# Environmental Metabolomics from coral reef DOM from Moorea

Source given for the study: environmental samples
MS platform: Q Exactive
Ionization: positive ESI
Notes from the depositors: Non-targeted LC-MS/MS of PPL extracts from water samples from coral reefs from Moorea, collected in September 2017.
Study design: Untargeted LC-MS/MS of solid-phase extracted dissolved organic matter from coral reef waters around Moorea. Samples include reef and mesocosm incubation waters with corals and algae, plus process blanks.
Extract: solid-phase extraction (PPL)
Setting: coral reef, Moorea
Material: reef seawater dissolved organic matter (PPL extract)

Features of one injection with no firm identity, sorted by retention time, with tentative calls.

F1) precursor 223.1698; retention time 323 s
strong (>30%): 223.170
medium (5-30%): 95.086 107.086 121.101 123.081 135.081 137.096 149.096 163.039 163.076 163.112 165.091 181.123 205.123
Low-mass fragments fit 165.091 C10H13O2+, 163.112 C11H15O+, 149.096 C10H13O+, 137.096 C9H13O+, 135.081 C9H11O+, 123.081 C8H11O+, 121.101 C9H13+, 107.086 C8H11+, 95.086 C7H11+.

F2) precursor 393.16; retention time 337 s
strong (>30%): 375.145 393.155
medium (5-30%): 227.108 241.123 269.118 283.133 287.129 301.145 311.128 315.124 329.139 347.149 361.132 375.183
Probably not a sample metabolite as such: calcium adduct ion, CaC16H32NO5Cl+. Confidence 0.65.

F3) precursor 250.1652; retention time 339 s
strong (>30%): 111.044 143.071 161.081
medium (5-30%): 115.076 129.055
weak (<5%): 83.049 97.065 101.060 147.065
Low-mass fragments fit 161.081 C7H13O4+, 115.076 C6H11O2+.

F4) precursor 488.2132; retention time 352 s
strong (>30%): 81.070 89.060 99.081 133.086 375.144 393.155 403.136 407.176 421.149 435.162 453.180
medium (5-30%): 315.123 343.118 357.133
Low-mass fragments fit 133.086 C6H13O3+, 99.081 C6H11O+, 89.060 C4H9O2+, 81.070 C6H9+. Often a marker: 133.086 (polyethylene glycol unit), 89.060 (polyethylene glycol unit); isomers are possible.

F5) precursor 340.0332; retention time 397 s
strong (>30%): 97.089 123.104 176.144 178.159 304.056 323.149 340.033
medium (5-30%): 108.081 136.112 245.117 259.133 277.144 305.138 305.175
Low-mass fragments fit 136.112 C9H14N+, 108.081 C7H10N+.

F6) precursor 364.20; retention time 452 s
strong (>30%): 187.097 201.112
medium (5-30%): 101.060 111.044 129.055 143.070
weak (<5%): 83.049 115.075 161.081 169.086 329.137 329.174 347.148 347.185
Low-mass fragments fit 143.070 C7H11O3+, 129.055 C6H9O3+, 111.044 C6H7O2+, 101.060 C5H9O2+.

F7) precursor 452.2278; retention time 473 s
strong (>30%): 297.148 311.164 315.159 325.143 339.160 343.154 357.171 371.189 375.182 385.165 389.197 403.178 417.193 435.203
No confident match or formula.

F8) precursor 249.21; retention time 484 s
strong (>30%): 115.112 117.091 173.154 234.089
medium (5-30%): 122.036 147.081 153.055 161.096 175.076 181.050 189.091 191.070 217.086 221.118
No confident match or formula.

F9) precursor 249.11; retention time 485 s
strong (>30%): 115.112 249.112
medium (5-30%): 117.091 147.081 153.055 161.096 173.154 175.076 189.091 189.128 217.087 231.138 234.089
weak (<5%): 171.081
Low-mass fragments fit 153.055 C8H9O3+, 117.091 C6H13O2+, 115.112 C7H15O+.

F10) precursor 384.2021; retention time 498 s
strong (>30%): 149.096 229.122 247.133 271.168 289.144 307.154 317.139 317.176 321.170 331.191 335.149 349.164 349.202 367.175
Low-mass fragments fit 149.096 C10H13O+.

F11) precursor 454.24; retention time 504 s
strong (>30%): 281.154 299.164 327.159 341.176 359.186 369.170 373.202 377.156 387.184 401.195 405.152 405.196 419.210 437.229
No confident match or formula.

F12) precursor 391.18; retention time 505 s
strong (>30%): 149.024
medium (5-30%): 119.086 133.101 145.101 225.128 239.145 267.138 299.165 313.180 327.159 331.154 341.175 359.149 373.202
Probably not a sample metabolite as such: calcium adduct ion, CaC17H34NO4Cl+. Confidence 0.54.

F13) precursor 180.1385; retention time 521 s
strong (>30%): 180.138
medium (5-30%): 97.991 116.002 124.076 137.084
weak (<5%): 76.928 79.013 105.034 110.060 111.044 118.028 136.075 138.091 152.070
Low-mass fragments fit 124.076 C7H10NO+, 110.060 C6H8NO+.

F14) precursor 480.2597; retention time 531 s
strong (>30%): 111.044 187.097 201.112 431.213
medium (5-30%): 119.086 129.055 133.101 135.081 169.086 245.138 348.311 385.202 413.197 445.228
Low-mass fragments fit 135.081 C9H11O+, 133.101 C10H13+, 129.055 C6H9O3+, 119.086 C9H11+, 111.044 C6H7O2+.

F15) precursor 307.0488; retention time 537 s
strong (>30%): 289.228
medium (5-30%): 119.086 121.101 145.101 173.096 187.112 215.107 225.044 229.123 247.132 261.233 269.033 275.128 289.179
Low-mass fragments fit 121.101 C9H13+, 119.086 C9H11+.

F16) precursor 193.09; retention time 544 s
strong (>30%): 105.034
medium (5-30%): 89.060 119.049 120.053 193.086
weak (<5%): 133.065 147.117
Low-mass fragments fit 89.060 C4H9O2+.

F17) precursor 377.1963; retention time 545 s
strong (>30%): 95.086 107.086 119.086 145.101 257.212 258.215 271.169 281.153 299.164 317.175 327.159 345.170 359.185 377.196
Low-mass fragments fit 145.101 C11H13+, 119.086 C9H11+, 107.086 C8H11+, 95.086 C7H11+.

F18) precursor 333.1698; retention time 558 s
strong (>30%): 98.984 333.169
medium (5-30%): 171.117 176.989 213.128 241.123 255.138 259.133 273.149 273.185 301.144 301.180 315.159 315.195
Low-mass fragments fit 171.117 C13H15+.

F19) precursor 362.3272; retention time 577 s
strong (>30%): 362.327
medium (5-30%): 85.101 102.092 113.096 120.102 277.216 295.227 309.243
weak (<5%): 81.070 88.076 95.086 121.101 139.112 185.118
Low-mass fragments fit 139.112 C9H15O+, 121.101 C9H13+, 120.102 C5H14NO2+, 113.096 C7H13O+, 102.092 C5H12NO+, 95.086 C7H11+, 88.076 C4H10NO+, 85.101 C6H13+, 81.070 C6H9+.

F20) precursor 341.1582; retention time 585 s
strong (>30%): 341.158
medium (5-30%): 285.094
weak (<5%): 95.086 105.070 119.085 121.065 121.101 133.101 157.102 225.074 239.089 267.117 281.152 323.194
Low-mass fragments fit 157.102 C12H13+, 133.101 C10H13+, 121.101 C9H13+, 121.065 C8H9O+, 119.085 C9H11+, 105.070 C8H9+, 95.086 C7H11+.

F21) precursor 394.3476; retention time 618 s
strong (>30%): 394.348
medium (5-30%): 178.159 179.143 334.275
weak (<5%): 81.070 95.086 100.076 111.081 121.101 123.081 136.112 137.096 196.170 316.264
Low-mass fragments fit 137.096 C9H13O+, 136.112 C9H14N+, 123.081 C8H11O+, 111.081 C7H11O+, 100.076 C5H10NO+.

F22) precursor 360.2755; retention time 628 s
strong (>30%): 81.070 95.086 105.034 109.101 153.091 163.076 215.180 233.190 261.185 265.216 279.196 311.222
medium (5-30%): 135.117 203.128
Low-mass fragments fit 153.091 C9H13O2+, 135.117 C10H15+, 109.101 C8H13+, 95.086 C7H11+, 81.070 C6H9+.

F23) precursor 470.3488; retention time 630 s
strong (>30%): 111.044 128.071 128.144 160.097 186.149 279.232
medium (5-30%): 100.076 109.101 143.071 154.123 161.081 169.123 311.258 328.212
Low-mass fragments fit 169.123 C10H17O2+, 161.081 C7H13O4+, 160.097 C7H14NO3+, 154.123 C9H16NO+, 143.071 C7H11O3+, 128.144 C8H18N+, 128.071 C6H10NO2+, 111.044 C6H7O2+, 109.101 C8H13+, 100.076 C5H10NO+.

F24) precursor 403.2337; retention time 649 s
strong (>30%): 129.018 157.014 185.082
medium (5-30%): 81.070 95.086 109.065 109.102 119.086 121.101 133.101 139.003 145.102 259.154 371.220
Low-mass fragments fit 157.014 C6H5O5+, 145.102 C11H13+, 133.101 C10H13+, 129.018 C5H5O4+, 121.101 C9H13+, 119.086 C9H11+, 109.102 C8H13+, 109.065 C7H9O+, 95.086 C7H11+, 81.070 C6H9+.

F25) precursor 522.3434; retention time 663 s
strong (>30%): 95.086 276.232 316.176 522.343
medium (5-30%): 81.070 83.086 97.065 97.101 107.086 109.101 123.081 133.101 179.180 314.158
Low-mass fragments fit 133.101 C10H13+, 123.081 C8H11O+, 109.101 C8H13+, 107.086 C8H11+, 97.101 C7H13+, 97.065 C6H9O+, 95.086 C7H11+, 83.086 C6H11+, 81.070 C6H9+.

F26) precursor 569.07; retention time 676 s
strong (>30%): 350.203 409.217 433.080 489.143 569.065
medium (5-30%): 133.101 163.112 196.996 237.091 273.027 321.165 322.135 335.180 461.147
Low-mass fragments fit 163.112 C11H15O+, 133.101 C10H13+.

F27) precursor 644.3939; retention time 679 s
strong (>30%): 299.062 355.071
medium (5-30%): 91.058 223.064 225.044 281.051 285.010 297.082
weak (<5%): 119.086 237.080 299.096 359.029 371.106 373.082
Likely siloxane background ion. Confidence 0.95.

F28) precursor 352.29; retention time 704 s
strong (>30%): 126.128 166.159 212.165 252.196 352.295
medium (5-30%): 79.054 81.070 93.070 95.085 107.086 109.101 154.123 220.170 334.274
Low-mass fragments fit 126.128 C8H16N+, 109.101 C8H13+, 107.086 C8H11+, 95.085 C7H11+, 93.070 C7H9+, 81.070 C6H9+, 79.054 C6H7+.

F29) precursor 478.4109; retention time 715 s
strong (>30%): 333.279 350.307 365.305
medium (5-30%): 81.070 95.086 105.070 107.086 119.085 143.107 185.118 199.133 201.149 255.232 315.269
Low-mass fragments fit 143.107 C8H15O2+, 119.085 C9H11+, 107.086 C8H11+, 105.070 C8H9+, 95.086 C7H11+, 81.070 C6H9+.
